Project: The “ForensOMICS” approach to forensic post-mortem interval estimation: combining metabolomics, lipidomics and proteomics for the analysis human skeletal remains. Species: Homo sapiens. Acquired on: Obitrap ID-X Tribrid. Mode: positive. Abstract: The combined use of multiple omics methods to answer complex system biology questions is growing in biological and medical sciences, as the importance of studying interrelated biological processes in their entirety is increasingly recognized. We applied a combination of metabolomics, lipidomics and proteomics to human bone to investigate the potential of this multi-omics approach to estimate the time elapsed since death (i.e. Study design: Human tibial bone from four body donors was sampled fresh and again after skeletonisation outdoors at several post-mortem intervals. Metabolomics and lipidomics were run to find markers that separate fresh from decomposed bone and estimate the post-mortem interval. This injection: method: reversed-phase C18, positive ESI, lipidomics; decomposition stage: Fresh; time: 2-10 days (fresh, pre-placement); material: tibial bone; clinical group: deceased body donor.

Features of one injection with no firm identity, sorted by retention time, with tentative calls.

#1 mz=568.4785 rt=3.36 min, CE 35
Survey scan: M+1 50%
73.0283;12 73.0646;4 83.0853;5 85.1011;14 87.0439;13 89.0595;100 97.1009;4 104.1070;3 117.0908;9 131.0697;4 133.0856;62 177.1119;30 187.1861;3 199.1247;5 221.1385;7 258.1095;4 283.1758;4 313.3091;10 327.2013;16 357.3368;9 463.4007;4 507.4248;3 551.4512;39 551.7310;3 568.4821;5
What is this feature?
[M+NH4]+ of C30H62O8; a weak lead is CCCCCCCCCCCCCCCCOCCOCCOCCOCCOCCOCCOCCO or something close to it. Confidence 0.69.
Possible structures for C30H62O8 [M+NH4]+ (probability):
  CCCCCCCCCCCCCCCCOCCOCCOCCOCCOCCOCCOCCO: 0.69
  not listed: 0.31
Annotated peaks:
  73.0283 C3H5O2+
  73.0646 C4H9O+
  83.0853 C6H11+
  85.1011 C6H13+
  87.0439 C4H7O2+
  97.1009 C7H13+
  117.0908 C6H13O2+
  327.2013 C14H31O8+
  551.4512 C30H63O8+ (loss of NH3)
  568.4821 C30H66NO8+ (precursor)

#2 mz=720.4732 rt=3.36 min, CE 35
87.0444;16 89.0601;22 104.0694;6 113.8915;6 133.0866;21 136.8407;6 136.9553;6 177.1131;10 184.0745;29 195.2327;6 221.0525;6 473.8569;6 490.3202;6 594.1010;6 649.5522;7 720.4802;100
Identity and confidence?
Small ions: 89.0601 C4H9O2+, 87.0444 C4H7O2+. Commonly read as 89.0601 (polyethylene glycol unit), though other structures fit.

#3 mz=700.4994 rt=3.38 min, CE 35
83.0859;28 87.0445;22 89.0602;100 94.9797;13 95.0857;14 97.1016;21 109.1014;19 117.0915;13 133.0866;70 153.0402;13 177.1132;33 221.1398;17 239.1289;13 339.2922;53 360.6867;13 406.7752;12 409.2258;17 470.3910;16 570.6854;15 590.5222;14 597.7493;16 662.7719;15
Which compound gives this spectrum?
Best ion formula, uncertain: C38H70NO10+. Confidence 0.56.
Annotated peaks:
  83.0859 C6H11+
  87.0445 C4H7O2+
  95.0857 C7H11+
  97.1016 C7H13+
  109.1014 C8H13+
  117.0915 C6H13O2+
  339.2922 C24H37N+•

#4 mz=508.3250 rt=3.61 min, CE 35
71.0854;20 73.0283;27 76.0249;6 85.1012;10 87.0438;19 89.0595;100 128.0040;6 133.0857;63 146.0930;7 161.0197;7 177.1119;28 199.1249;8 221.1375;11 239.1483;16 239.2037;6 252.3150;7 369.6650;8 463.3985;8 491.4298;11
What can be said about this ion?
Small ions: 89.0595 C4H9O2+, 87.0438 C4H7O2+, 85.1012 C6H13+, 73.0283 C3H5O2+, 71.0854 C5H11+. Commonly read as 89.0595 (polyethylene glycol unit), though other structures fit. Tentative formulas, best first: C28H46NO7+ (68% of fragment height). The spectrum may be mixed.

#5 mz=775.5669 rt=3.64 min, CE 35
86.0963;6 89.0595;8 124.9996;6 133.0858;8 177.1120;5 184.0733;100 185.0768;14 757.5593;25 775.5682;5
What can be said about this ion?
C42H81NO9P+; most likely C42H80NO9P as [M+H]+. No structure assigned. Likely class: Glycerophospholipids. What was isolated is the M+1 isotope of that ion. Confidence 0.81. The spectrum may be mixed.

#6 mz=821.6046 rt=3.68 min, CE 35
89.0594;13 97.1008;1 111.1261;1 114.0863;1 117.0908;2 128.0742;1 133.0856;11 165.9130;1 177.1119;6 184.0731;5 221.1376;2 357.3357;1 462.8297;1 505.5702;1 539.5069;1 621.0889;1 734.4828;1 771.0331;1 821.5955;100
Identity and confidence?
Small ions: 117.0908 C6H13O2+, 97.1008 C7H13+, 89.0594 C4H9O2+. Commonly read as 89.0594 (polyethylene glycol unit), though other structures fit.

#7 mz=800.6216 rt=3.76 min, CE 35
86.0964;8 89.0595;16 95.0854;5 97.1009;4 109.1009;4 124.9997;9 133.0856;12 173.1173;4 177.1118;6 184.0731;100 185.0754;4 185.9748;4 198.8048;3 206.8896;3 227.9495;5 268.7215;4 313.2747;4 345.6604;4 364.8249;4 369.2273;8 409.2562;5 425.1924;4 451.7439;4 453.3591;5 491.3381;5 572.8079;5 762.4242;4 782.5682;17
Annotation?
Small ions: 95.0854 C7H11+, 89.0595 C4H9O2+, 86.0964 C5H12N+. Commonly read as 89.0595 (polyethylene glycol unit), though other structures fit. The spectrum may be mixed.

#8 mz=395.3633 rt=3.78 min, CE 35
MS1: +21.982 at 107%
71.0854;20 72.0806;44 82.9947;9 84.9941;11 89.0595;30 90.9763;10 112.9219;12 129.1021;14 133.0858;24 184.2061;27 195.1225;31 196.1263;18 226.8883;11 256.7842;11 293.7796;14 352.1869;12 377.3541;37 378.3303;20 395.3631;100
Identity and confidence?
Best ion formula, uncertain: C24H47N2O2+. This spectrum alone may not be enough to confirm it.

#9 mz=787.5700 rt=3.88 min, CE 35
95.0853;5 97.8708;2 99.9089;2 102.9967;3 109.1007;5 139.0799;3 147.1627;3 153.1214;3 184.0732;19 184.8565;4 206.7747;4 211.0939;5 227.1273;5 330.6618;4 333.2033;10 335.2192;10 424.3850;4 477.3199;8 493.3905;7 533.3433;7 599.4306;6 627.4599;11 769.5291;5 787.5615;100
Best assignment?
Small ions: 109.1007 C8H13+, 95.0853 C7H11+. The spectrum may be mixed.

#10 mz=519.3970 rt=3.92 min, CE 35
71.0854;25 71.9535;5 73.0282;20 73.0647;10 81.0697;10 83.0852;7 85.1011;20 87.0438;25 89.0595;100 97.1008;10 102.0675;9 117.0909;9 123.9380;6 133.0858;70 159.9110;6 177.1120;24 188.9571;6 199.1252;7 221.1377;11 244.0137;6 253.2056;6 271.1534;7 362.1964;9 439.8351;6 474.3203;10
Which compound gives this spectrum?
Small ions: 117.0909 C6H13O2+, 97.1008 C7H13+, 89.0595 C4H9O2+, 87.0438 C4H7O2+, 85.1011 C6H13+, 83.0852 C6H11+, 81.0697 C6H9+, 73.0647 C4H9O+, 73.0282 C3H5O2+, 71.0854 C5H11+. Commonly read as 89.0595 (polyethylene glycol unit), though other structures fit.

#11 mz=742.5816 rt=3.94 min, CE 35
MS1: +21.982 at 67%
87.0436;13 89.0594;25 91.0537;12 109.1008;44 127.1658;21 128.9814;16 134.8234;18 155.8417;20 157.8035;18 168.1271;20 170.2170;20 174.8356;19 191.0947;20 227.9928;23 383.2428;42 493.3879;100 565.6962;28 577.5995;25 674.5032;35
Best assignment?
Best ion formula, uncertain: C42H80NO9+.

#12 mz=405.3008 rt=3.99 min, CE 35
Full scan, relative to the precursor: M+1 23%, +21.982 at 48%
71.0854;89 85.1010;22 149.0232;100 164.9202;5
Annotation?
[M+H]+ of C25H40O4; a weak lead is 2-O-(6-methylheptyl) 1-O-nonyl benzene-1,2-dicarboxylate, CCCCCCCCCOC(=O)c1ccccc1C(=O)OCCCCCC(C)C or something close to it. Confidence 0.52.
Annotated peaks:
  71.0854 C5H11+
  85.1010 C6H13+
  149.0232 C8H5O3+

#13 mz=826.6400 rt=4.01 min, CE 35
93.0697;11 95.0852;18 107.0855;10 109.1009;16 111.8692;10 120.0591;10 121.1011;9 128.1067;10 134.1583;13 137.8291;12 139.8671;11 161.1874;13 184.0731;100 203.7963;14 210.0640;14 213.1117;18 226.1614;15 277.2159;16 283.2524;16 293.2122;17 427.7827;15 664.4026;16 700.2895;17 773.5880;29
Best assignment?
Small ions: 128.1067 C7H14NO+, 121.1011 C9H13+, 109.1009 C8H13+, 107.0855 C8H11+, 95.0852 C7H11+, 93.0697 C7H9+. The spectrum may be mixed.

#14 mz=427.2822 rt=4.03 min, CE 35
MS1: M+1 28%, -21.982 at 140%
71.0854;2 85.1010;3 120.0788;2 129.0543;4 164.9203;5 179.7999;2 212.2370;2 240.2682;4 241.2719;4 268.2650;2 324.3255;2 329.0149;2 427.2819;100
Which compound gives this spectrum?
Ion formula C25H40NaO4+; adduct and structure open. This ion alone may not settle the call.

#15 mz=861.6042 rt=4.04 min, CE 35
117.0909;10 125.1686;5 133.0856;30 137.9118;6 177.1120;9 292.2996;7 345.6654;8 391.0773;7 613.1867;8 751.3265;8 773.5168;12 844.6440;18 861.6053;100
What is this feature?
Small ions: 117.0909 C6H13O2+. The spectrum may be mixed.
